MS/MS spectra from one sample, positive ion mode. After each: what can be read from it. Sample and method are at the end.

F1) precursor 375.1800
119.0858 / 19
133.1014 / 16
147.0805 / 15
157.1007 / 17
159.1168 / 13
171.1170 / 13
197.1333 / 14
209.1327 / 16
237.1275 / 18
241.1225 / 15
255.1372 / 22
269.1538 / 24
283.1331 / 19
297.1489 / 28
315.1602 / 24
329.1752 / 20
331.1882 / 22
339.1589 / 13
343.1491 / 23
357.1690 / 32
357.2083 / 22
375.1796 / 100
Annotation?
Ion formula C21H27O6+; adduct and structure open. RT = 510 s.
Annotated peaks: 119.0858 C9H11+; 133.1014 C10H13+; 147.0805 C10H11O+; 157.1007 C12H13+; 159.1168 C12H15+; 171.1170 C13H15+; 197.1333 C15H17+; 209.1327 C16H17+; 237.1275 C17H17O+; 241.1225 C16H17O2+; 269.1538 C18H21O2+; 283.1331 C18H19O3+; 297.1489 C19H21O3+; 315.1602 C19H23O4+; 329.1752 C20H25O4+; 339.1589 C21H23O4+; 375.1796 precursor

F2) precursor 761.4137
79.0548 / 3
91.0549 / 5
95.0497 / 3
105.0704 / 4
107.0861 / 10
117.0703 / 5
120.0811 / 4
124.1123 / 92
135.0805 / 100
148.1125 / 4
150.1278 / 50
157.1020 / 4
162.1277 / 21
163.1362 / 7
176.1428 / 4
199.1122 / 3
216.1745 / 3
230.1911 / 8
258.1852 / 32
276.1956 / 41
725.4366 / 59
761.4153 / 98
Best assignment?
Low-mass fragments fit 162.1277 C11H16N+, 150.1278 C10H16N+, 124.1123 C8H14N+, 107.0861 C8H11+, 91.0549 C7H7+. RT = 497 s

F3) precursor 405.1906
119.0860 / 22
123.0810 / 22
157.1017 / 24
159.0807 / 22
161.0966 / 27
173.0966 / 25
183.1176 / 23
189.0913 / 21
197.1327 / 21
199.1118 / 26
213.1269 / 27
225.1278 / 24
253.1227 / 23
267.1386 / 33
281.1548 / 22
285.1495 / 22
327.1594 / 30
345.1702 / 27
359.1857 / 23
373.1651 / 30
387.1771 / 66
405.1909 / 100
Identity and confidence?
Likely formula C22H28O7 ([M+H]+, ion C22H29O7+). RT = 523 s.
Possible structures for C22H28O7 [M+H]+ (probability): COC(=O)C1CC(OC)C(=O)C2C1(C)CCC1C(=O)OC(c3ccoc3)CC12C (30%); C=C(C)C(CC(=O)OC)C1=CC2C(=O)OC3CC(C)(O)C(C32)C12CC(=O)CC2O (3%); something else (67%)
Annotated peaks: 119.0860 C9H11+; 123.0810 C8H11O+; 157.1017 C12H13+; 159.0807 C11H11O+; 161.0966 C11H13O+; 173.0966 C12H13O+; 183.1176 C14H15+; 189.0913 C12H13O2+; 197.1327 C15H17+; 199.1118 C14H15O+; 225.1278 C16H17O+; 253.1227 C17H17O2+; 267.1386 C18H19O2+; 281.1548 C19H21O2+; 285.1495 C18H21O3+; 327.1594 C20H23O4+; 345.1702 C20H25O5+; 359.1857 C21H27O5+; 373.1651 C21H25O6+; 405.1909 precursor

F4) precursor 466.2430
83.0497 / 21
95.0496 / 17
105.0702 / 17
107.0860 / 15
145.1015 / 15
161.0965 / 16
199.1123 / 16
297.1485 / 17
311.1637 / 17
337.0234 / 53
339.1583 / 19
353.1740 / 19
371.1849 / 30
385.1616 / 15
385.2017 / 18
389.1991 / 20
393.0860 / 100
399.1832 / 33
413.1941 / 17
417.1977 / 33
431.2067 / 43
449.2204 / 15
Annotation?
Likely formula C24H32O8 ([M+NH4]+, ion C24H36NO8+). RT = 509 s

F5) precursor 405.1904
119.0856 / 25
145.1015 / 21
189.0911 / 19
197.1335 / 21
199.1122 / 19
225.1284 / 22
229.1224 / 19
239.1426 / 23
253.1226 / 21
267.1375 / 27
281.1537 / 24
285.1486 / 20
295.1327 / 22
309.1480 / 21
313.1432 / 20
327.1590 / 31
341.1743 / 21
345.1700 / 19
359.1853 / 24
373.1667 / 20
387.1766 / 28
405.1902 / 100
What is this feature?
Likely formula C22H28O7 ([M+H]+, ion C22H29O7+). RT = 481 s.
Annotated peaks: 119.0856 C9H11+; 145.1015 C11H13+; 189.0911 C12H13O2+; 197.1335 C15H17+; 199.1122 C14H15O+; 225.1284 C16H17O+; 229.1224 C15H17O2+; 253.1226 C17H17O2+; 281.1537 C19H21O2+; 285.1486 C18H21O3+; 295.1327 C19H19O3+; 313.1432 C19H21O4+; 327.1590 C20H23O4+; 341.1743 C21H25O4+; 345.1700 C20H25O5+; 359.1853 C21H27O5+; 373.1667 C21H25O6+; 405.1902 precursor

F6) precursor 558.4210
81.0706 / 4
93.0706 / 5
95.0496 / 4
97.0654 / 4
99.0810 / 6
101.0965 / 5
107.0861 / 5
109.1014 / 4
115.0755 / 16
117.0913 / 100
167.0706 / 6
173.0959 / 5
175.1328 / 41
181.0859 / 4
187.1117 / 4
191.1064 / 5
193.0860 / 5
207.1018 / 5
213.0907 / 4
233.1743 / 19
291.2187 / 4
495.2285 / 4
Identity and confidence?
[M+NH4]+ of C27H56O10; best candidate, uncertain: PPG (9), CC(O)COC(C)COC(C)COC(C)COC(C)COC(C)COC(C)COC(C)COC(C)CO. Likely class: Organooxygen compounds. RT = 508 s.
Possible structures for C27H56O10 [M+NH4]+ (probability): PPG (9), CC(O)COC(C)COC(C)COC(C)COC(C)COC(C)COC(C)COC(C)COC(C)CO (63%); something else (37%)
Annotated peaks: 81.0706 C6H9+; 93.0706 C7H9+; 95.0496 C6H7O+; 97.0654 C6H9O+; 99.0810 C6H11O+; 101.0965 C6H13O+; 107.0861 C8H11+; 109.1014 C8H13+; 115.0755 C6H11O2+; 117.0913 C6H13O2+; 167.0706 C9H11O3+; 173.0959 C12H13O+; 175.1328 C9H19O3+; 181.0859 C10H13O3+; 187.1117 C13H15O+; 191.1064 C12H15O2+; 193.0860 C11H13O3+; 207.1018 C12H15O3+; 213.0907 C14H13O2+; 291.2187 C15H31O5+

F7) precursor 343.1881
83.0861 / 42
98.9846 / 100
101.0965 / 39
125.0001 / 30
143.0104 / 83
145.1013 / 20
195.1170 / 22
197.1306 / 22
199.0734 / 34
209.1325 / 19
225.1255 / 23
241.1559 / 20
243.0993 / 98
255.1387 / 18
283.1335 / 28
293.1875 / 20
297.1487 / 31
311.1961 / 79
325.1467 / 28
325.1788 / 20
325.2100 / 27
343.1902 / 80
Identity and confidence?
Losses from the precursor: H2O to 325.1788, C6H10O4 to 197.1306. Low-mass fragments fit 145.1013 C11H13+, 101.0965 C6H13O+, 83.0861 C6H11+. RT = 492 s

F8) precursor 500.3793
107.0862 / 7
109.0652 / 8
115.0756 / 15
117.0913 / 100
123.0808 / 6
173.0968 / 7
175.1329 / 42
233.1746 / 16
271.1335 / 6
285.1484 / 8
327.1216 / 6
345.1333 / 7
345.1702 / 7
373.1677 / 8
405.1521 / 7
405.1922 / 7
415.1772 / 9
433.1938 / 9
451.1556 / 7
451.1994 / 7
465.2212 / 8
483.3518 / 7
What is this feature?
Likely PPG (8), CC(O)COC(C)COC(C)COC(C)COC(C)COC(C)COC(C)COC(C)CO or a close isomer (C24H50O9, [M+NH4]+). Likely class: Organooxygen compounds. RT = 465 s.
Possible structures for C24H50O9 [M+NH4]+ (probability): PPG (8), CC(O)COC(C)COC(C)COC(C)COC(C)COC(C)COC(C)COC(C)CO (21%); something else (79%)
Annotated peaks: 107.0862 C8H11+; 109.0652 C7H9O+; 115.0756 C6H11O2+; 117.0913 C6H13O2+; 123.0808 C8H11O+; 173.0968 C12H13O+; 175.1329 C9H19O3+; 233.1746 C12H25O4+

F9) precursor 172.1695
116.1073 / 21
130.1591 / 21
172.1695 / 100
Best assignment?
Likely formula C10H21NO ([M+H]+, ion C10H22NO+). Likely class: Carboxylic acids and derivatives. RT = 504 s.
Possible structures for C10H21NO [M+H]+ (probability): N,N-Dibutylacetamide, CCCCN(CCCC)C(C)=O (39%); something else (61%)
Annotated peaks: 116.1073 C6H14NO+; 130.1591 C8H20N+; 172.1695 precursor

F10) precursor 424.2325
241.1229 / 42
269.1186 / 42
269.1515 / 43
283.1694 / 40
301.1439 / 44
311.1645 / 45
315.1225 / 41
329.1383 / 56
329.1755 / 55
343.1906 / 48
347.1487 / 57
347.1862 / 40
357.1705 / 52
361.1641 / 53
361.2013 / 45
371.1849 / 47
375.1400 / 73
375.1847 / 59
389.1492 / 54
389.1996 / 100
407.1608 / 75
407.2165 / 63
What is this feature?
Likely formula C22H30O7 ([M+NH4]+, ion C22H34NO7+). RT = 492 s.
Annotated peaks: 283.1694 C19H23O2+; 311.1645 C20H23O3+; 329.1383 C19H21O5+; 329.1755 C20H25O4+; 343.1906 C21H27O4+; 347.1487 C19H23O6+; 347.1862 C20H27O5+; 357.1705 C21H25O5+; 361.1641 C20H25O6+; 361.2013 C21H29O5+; 371.1849 C22H27O5+

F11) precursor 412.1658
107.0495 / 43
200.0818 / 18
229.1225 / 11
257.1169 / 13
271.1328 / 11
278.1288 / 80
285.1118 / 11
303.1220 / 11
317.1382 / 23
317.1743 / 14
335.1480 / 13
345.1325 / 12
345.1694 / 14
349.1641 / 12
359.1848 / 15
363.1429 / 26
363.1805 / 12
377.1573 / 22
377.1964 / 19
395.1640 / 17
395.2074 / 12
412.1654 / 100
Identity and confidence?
Best ion formula, uncertain: C25H22N3O3+. A better scan would help confirm this. RT = 477 s

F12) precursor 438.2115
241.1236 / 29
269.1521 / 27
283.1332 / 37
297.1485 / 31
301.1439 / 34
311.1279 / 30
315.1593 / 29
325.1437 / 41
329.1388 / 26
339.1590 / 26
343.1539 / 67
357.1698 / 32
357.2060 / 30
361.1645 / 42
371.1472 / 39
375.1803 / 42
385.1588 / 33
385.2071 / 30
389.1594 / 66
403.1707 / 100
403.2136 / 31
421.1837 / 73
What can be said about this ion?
Likely formula C22H28O8 ([M+NH4]+, ion C22H32NO8+). Likely class: Prenol lipids. RT = 473 s.
Annotated peaks: 241.1236 C16H17O2+; 297.1485 C19H21O3+; 301.1439 C18H21O4+; 311.1279 C19H19O4+; 315.1593 C19H23O4+; 325.1437 C20H21O4+; 329.1388 C19H21O5+; 339.1590 C21H23O4+; 343.1539 C20H23O5+; 357.1698 C21H25O5+; 361.1645 C20H25O6+; 375.1803 C21H27O6+; 389.1594 C21H25O7+

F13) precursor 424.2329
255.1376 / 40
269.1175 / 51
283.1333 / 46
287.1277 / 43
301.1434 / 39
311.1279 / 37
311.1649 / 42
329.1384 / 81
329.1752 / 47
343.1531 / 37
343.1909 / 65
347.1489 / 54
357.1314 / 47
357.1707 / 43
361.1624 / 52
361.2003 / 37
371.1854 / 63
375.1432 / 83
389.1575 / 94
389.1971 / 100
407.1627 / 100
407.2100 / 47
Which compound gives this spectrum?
Best ion formula, uncertain: C22H34NO7+. A better scan would help confirm this. RT = 466 s.
Annotated peaks: 311.1279 C19H19O4+; 311.1649 C20H23O3+; 329.1384 C19H21O5+; 329.1752 C20H25O4+; 343.1909 C21H27O4+; 347.1489 C19H23O6+; 357.1707 C21H25O5+; 371.1854 C22H27O5+; 389.1971 C22H29O6+

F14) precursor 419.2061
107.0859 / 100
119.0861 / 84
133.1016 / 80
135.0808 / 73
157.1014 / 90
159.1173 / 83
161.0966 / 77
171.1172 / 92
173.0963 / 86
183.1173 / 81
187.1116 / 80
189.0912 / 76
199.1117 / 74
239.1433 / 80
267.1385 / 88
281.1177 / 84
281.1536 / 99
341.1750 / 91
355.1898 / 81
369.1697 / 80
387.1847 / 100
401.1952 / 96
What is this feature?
Best ion formula, uncertain: C23H31O7+. RT = 523 s.
Annotated peaks: 107.0859 C8H11+; 119.0861 C9H11+; 133.1016 C10H13+; 135.0808 C9H11O+; 157.1014 C12H13+; 159.1173 C12H15+; 161.0966 C11H13O+; 171.1172 C13H15+; 173.0963 C12H13O+; 183.1173 C14H15+; 187.1116 C13H15O+; 189.0912 C12H13O2+; 199.1117 C14H15O+; 239.1433 C17H19O+; 267.1385 C18H19O2+; 281.1536 C19H21O2+; 341.1750 C21H25O4+; 369.1697 C22H25O5+

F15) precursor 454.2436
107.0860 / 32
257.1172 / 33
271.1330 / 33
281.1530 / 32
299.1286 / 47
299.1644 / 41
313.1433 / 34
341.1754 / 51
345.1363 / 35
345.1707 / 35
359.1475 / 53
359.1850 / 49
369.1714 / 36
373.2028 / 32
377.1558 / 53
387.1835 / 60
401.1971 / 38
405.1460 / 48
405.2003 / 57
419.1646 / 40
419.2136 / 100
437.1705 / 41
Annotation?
Likely formula C23H32O8 ([M+NH4]+, ion C23H36NO8+). RT = 487 s

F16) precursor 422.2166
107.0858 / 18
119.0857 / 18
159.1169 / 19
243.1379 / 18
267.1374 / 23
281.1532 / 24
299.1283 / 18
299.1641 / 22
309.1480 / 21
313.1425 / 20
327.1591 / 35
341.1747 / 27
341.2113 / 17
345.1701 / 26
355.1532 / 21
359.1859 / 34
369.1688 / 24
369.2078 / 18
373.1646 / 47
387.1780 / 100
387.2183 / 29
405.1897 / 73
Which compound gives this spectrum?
Likely formula C22H28O7 ([M+NH4]+, ion C22H32NO7+). RT = 495 s.
Annotated peaks: 107.0858 C8H11+; 119.0857 C9H11+; 159.1169 C12H15+; 243.1379 C16H19O2+; 281.1532 C19H21O2+; 299.1641 C19H23O3+; 327.1591 C20H23O4+; 341.1747 C21H25O4+; 345.1701 C20H25O5+; 359.1859 C21H27O5+; 373.1646 C21H25O6+

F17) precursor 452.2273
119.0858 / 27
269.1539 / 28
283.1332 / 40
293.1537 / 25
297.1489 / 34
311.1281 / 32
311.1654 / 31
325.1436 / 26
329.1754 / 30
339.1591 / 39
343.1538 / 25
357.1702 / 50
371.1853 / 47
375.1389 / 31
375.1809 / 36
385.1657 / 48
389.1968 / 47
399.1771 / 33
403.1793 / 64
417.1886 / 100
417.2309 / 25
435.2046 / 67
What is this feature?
Likely formula C23H30O8 ([M+NH4]+, ion C23H34NO8+). Likely class: Prenol lipids. RT = 480 s.
Annotated peaks: 119.0858 C9H11+; 269.1539 C18H21O2+; 293.1537 C20H21O2+; 311.1654 C20H23O3+; 325.1436 C20H21O4+; 329.1754 C20H25O4+; 339.1591 C21H23O4+; 343.1538 C20H23O5+; 357.1702 C21H25O5+; 371.1853 C22H27O5+; 375.1809 C21H27O6+; 385.1657 C22H25O6+; 389.1968 C22H29O6+; 435.2046 C23H31O8+

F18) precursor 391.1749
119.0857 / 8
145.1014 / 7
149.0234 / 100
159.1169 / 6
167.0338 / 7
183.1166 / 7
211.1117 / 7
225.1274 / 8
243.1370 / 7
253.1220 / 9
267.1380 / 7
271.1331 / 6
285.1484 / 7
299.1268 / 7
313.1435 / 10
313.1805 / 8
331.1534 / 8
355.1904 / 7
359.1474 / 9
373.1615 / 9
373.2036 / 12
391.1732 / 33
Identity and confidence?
Likely formula C21H26O7 ([M+H]+, ion C21H27O7+). RT = 496 s.
Annotated peaks: 119.0857 C9H11+; 145.1014 C11H13+; 149.0234 C8H5O3+; 159.1169 C12H15+; 167.0338 C8H7O4+; 183.1166 C14H15+; 211.1117 C15H15O+; 225.1274 C16H17O+; 253.1220 C17H17O2+; 267.1380 C18H19O2+; 271.1331 C17H19O3+; 285.1484 C18H21O3+; 313.1435 C19H21O4+; 313.1805 C20H25O3+; 391.1732 precursor

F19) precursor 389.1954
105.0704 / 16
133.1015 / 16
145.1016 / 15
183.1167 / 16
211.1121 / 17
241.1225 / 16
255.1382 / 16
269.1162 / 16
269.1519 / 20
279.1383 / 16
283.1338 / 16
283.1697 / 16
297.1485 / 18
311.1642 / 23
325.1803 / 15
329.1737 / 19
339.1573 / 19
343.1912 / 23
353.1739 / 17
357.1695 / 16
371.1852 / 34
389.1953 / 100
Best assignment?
Likely formula C22H28O6 ([M+H]+, ion C22H29O6+). RT = 515 s.
Annotated peaks: 105.0704 C8H9+; 133.1015 C10H13+; 145.1016 C11H13+; 183.1167 C14H15+; 211.1121 C15H15O+; 241.1225 C16H17O2+; 255.1382 C17H19O2+; 279.1383 C19H19O2+; 283.1338 C18H19O3+; 283.1697 C19H23O2+; 297.1485 C19H21O3+; 311.1642 C20H23O3+; 325.1803 C21H25O3+; 343.1912 C21H27O4+; 357.1695 C21H25O5+; 371.1852 C22H27O5+; 389.1953 precursor

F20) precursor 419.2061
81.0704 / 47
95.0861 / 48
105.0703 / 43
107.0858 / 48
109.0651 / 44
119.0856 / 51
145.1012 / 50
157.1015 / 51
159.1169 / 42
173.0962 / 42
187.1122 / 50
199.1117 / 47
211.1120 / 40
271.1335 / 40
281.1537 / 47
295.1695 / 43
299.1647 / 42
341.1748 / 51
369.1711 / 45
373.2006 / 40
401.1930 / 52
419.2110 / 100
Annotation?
Best ion formula, uncertain: C23H31O7+. RT = 503 s.
Annotated peaks: 81.0704 C6H9+; 95.0861 C7H11+; 105.0703 C8H9+; 107.0858 C8H11+; 109.0651 C7H9O+; 119.0856 C9H11+; 145.1012 C11H13+; 157.1015 C12H13+; 159.1169 C12H15+; 173.0962 C12H13O+; 187.1122 C13H15O+; 199.1117 C14H15O+; 211.1120 C15H15O+; 271.1335 C17H19O3+; 281.1537 C19H21O2+; 295.1695 C20H23O2+; 299.1647 C19H23O3+; 341.1748 C21H25O4+; 369.1711 C22H25O5+; 373.2006 C22H29O5+; 419.2110 precursor

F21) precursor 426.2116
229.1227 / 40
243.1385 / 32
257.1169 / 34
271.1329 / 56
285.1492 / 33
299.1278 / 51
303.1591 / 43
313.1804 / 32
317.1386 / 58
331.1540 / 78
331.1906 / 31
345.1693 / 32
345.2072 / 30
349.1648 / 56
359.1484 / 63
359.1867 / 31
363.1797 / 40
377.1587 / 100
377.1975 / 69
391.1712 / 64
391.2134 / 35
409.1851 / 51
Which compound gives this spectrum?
Likely formula C21H28O8 ([M+NH4]+, ion C21H32NO8+). RT = 507 s.
Annotated peaks: 229.1227 C15H17O2+; 243.1385 C16H19O2+; 285.1492 C18H21O3+; 299.1278 C18H19O4+; 303.1591 C18H23O4+; 313.1804 C20H25O3+; 317.1386 C18H21O5+; 331.1540 C19H23O5+; 331.1906 C20H27O4+; 345.1693 C20H25O5+; 349.1648 C19H25O6+; 359.1484 C20H23O6+; 363.1797 C20H27O6+; 409.1851 C21H29O8+

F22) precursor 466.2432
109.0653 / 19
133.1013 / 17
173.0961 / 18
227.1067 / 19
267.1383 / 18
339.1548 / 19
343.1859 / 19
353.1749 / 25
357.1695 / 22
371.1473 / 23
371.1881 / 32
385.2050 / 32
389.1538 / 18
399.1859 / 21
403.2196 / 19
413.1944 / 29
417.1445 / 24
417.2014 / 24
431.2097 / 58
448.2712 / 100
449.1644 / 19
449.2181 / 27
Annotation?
Likely formula C24H32O8 ([M+NH4]+, ion C24H36NO8+). RT = 471 s

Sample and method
Source given for the study: environmental samples
Mass spectrometer: Q Exactive
Preparation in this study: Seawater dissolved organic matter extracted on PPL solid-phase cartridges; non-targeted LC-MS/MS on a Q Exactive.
Extract: PPL solid-phase extraction
Material: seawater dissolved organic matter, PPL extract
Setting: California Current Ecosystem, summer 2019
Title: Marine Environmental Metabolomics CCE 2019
